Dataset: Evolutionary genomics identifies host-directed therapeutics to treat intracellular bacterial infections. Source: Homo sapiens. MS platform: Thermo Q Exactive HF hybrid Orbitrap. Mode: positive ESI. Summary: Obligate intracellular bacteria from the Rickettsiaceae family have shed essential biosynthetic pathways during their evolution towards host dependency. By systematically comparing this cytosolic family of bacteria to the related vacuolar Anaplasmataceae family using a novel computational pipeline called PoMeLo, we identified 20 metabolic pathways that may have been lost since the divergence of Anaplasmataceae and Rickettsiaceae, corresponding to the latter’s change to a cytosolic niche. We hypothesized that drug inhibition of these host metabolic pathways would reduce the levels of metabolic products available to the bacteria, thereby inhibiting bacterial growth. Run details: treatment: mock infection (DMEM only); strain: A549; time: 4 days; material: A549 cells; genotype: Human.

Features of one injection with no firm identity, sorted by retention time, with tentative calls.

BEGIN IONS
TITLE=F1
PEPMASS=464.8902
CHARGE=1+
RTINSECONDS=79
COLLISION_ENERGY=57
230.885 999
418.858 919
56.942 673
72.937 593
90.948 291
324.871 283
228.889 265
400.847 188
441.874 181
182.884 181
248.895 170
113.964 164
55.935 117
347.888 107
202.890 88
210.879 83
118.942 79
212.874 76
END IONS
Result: Likely inorganic or metal-containing ion. Estimated probability 0.80.

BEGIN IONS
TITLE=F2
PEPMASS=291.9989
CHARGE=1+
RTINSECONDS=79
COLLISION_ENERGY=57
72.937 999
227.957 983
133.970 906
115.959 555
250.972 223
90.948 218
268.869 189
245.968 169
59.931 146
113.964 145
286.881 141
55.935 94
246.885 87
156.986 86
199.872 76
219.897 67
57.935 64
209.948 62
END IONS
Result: Likely inorganic or metal-containing ion. Estimated probability 0.80.

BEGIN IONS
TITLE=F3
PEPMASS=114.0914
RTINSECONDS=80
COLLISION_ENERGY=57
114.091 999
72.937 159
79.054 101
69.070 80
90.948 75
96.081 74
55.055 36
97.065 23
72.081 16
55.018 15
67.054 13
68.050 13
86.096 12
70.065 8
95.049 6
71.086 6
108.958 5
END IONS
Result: C6H12NO+; most likely C6H11NO as [M+H]+. No structure assigned. Estimated probability 0.77. The spectrum may be mixed.
Possible structures (probability): Caprolactam, OC1=NCCCCC1 as [M+H]+ 6%; Aminocaproic acid, NCCCCCC(=O)O as [M+H-H2O]+ 4%; Leucine, CC(C)CC(N)C(=O)O as [M+H-H2O]+ 4%; 3-iminohexan-2-one, CCCC(=N)C(C)=O as [M+H]+ 3%; something else 83%
Peak formulas, by exact mass: 55.018 C3H3O+; 55.055 C4H7+; 67.054 C5H7+; 68.050 C4H6N+; 69.070 C5H9+; 70.065 C4H8N+; 72.081 C4H10N+; 79.054 C6H7+; 86.096 C5H12N+; 96.081 C6H10N+; 97.065 C6H9O+; 114.091 precursor

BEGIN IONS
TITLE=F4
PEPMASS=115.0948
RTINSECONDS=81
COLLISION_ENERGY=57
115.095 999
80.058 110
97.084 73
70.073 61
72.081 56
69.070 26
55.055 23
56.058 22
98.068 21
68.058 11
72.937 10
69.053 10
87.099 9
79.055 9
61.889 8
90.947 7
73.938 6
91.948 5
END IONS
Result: Ion formula C6H12NO+; adduct and structure open. What was isolated is the M+1 isotope of that ion.

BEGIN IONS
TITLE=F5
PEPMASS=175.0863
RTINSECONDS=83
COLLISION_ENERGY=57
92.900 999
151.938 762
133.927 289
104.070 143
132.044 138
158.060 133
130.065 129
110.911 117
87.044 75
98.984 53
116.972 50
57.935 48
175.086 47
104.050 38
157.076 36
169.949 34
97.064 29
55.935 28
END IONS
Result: Ion formula C10H11N2O+; adduct and structure open. This scan alone may not settle the call. Much of the strong signal is not assigned to this ion. The spectrum may be mixed.

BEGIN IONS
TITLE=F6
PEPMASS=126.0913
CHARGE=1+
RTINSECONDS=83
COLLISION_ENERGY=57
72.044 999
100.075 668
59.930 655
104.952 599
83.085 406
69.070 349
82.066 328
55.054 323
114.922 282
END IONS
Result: C7H12NO+; most likely C7H11NO as [M+H]+. No structure assigned. Estimated probability 0.76.
Possible structures for C7H11NO [M+H]+ (probability): cyclohexyl isocyanate, O=C=NC1CCCCC1 41%; cyclohexyl cyanate, N#COC1CCCCC1 3%; something else 56%
Peak formulas, by exact mass: 55.054 C4H7+; 69.070 C5H9+; 72.044 C3H6NO+; 82.066 C5H8N+; 83.085 C6H11+; 100.075 C5H10NO+

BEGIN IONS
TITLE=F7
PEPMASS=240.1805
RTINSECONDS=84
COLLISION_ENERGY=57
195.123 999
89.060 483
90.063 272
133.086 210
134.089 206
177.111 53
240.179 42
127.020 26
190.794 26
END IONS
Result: [M+NH4]+ of C10H22O5, probably 3,6,9,12-Tetraoxatetradecan-1-ol, CCOCCOCCOCCOCCO. Class: Organooxygen compounds. Estimated probability 0.72.
Possible structures for C10H22O5 [M+NH4]+ (probability): 3,6,9,12-Tetraoxatetradecan-1-ol, CCOCCOCCOCCOCCO 72%; something else 28%
Peak formulas, by exact mass: 89.060 C4H9O2+; 177.111 C8H17O4+; 195.123 C8H19O5+; 240.179 precursor

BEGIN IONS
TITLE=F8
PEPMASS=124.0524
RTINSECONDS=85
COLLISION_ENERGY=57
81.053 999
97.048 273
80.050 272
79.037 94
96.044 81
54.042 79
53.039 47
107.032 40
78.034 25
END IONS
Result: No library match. No confident formula. Small ions: 96.044 C5H6NO+, 80.050 C5H6N+. The spectrum may be mixed.

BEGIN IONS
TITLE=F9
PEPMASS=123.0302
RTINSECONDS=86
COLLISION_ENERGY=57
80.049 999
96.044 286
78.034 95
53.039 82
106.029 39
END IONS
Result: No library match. No confident formula. Small ions: 78.034 C5H4N+, 53.039 C4H5+. The spectrum may be mixed.

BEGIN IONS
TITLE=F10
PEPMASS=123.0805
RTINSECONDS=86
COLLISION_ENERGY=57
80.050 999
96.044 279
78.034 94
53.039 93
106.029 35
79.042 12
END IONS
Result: Ion formula probably C8H11O+. The call may need more than this one scan. The spectrum may be mixed.

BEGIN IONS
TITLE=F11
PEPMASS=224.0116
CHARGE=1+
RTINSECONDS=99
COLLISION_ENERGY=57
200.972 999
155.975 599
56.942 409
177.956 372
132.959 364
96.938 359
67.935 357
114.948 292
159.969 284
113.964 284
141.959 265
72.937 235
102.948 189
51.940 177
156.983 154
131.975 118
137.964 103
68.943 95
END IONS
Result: Likely inorganic or metal-containing ion. Estimated probability 0.80.

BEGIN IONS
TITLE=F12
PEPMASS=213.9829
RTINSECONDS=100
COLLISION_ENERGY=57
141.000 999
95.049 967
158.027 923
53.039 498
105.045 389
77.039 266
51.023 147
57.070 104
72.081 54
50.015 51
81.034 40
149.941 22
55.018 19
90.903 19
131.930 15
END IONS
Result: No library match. No confident formula. The spectrum may be mixed.

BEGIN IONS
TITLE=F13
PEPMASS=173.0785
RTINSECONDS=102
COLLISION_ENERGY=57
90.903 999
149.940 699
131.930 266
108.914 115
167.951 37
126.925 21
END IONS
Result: Ion formula probably C6H14NaO4+. Much of the strong signal is not assigned to this ion. The spectrum may be mixed.

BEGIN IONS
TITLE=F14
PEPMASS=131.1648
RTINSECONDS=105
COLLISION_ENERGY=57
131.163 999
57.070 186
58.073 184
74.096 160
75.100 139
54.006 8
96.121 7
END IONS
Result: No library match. No confident formula.

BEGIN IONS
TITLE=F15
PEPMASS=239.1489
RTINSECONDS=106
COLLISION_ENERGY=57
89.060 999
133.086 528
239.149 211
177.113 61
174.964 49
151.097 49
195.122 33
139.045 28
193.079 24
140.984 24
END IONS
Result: [M+H]+ of C10H22O6, probably pentaethylene glycol, OCCOCCOCCOCCOCCO. Class: Organooxygen compounds. Estimated probability 0.90.
Possible structures for C10H22O6 [M+H]+ (probability): pentaethylene glycol, OCCOCCOCCOCCOCCO 90%; something else 10%
Peak formulas, by exact mass: 89.060 C4H9O2+ from *CCOCCO; 133.086 C6H13O3+ from *CCOCCOCCO; 151.097 C6H15O4+ from *OCCOCCOCCO; 177.113 C8H17O4+ from *CCOCCOCCOCCO; 239.149 precursor

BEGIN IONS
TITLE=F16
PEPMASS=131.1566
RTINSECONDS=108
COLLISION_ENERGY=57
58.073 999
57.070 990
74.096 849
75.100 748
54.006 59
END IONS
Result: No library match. No confident formula. The spectrum may be mixed.

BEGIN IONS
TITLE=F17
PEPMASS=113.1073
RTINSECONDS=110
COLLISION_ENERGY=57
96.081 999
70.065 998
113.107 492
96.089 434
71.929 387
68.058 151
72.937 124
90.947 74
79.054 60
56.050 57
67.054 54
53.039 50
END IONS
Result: C6H13N2+; most likely C6H12N2 as [M+H]+. No structure assigned. Estimated probability 0.89.
Possible structures for C6H12N2 [M+H]+ (probability): 2,4-dimethyl-1,2,3,4-tetrahydropyrimidine, CC1C=CNC(C)N1 6%; 1-methylpiperidin-4-imine, CN1CCC(=N)CC1 4%; something else 90%
Peak formulas, by exact mass: 53.039 C4H5+; 56.050 C3H6N+; 67.054 C5H7+; 70.065 C4H8N+; 96.081 C6H10N+; 113.107 precursor

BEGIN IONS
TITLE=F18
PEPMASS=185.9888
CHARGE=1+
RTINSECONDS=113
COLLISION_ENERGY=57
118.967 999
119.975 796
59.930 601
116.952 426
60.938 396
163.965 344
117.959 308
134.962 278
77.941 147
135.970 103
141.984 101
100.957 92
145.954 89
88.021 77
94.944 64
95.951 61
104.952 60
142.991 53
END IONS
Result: Likely inorganic or metal-containing ion. Estimated probability 0.80.

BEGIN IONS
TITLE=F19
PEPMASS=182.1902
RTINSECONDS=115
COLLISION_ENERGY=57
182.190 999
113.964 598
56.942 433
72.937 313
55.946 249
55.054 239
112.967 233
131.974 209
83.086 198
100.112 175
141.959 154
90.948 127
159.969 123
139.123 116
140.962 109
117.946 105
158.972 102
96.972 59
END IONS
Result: Ion formula C12H24N+; adduct and structure open. Much of the strong signal is not assigned to this ion.

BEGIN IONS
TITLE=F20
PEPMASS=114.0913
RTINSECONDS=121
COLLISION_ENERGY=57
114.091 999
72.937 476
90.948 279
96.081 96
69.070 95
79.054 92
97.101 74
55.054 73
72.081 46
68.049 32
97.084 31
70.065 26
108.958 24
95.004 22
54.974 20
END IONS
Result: C6H12NO+; most likely C6H11NO as [M+H]+. No structure assigned. The spectrum may be mixed.

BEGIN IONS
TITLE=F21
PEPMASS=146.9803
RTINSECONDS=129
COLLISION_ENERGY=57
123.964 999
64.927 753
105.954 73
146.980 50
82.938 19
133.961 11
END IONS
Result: Likely inorganic or metal-containing ion. Estimated probability 0.80.

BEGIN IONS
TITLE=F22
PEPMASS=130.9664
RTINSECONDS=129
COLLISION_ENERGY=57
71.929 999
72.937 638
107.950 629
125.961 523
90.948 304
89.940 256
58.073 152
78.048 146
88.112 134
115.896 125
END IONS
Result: Likely inorganic or metal-containing ion. Estimated probability 0.80.

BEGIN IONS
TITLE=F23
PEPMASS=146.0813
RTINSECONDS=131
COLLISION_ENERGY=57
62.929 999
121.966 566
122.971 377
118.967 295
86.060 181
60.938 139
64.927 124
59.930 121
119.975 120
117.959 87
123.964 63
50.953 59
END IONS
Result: Ion formula probably C6H12NO3+. This scan alone may not settle the call. Much of the strong signal is not assigned to this ion. The spectrum may be mixed.

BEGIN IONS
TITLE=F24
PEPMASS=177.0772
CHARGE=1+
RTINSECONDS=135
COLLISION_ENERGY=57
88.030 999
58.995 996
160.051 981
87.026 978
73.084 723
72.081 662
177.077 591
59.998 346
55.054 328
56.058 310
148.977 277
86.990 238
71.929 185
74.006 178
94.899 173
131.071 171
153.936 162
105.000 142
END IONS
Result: C7H14NO2S+; most likely C7H13NO2S as [M+H]+. No structure assigned. Class: Carboxylic acids and derivatives. What was isolated is the M+1 isotope of that ion. Estimated probability 0.93.

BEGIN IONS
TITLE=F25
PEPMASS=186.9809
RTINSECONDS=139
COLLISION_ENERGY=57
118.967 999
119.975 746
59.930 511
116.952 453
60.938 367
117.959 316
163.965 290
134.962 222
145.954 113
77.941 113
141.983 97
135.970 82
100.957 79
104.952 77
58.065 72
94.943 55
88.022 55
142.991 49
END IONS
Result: Likely inorganic or metal-containing ion. Estimated probability 0.80.
